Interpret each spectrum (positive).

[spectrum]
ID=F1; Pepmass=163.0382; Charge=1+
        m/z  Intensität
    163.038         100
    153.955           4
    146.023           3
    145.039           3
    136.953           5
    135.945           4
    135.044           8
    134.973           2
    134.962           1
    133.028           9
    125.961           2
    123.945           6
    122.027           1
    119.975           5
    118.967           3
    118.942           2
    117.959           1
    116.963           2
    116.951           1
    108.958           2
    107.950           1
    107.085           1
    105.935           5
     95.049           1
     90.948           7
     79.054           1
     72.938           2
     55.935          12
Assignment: The ion is C9H7O3+. Eluted at 343 s. Energy setting: 30.

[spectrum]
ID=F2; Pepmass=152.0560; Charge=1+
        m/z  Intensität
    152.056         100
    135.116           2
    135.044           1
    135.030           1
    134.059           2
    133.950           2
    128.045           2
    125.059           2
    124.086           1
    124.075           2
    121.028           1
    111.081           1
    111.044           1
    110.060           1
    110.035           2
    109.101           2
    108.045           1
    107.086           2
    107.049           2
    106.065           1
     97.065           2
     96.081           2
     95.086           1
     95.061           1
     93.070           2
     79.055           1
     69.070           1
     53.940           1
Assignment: Ion formula probably C5H6N5O+. Eluted at 343 s. Energy setting: 30.

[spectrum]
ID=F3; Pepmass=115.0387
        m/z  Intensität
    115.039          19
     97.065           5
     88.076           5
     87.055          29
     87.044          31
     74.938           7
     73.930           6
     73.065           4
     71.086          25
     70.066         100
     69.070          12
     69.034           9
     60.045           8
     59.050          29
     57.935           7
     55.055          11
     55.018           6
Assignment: Losses from the precursor: CO to 87.044. Low-mass fragments fit 87.044 C4H7O2+, 69.034 C4H5O+. The spectrum may be mixed. Eluted at 343 s. Energy setting: 30.

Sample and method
Organism or sample type: Homo sapiens
Sample metadata: material: colorectal cancer cells; strain: RKO; method: positive mode, HSS T3 reversed phase; treatment: nicotinamide 10 mM for 6 h, then pyruvate deprivation; genotype: SIRT3 knockdown (shSIRT3); time: 72 h pyruvate deprivation
Title: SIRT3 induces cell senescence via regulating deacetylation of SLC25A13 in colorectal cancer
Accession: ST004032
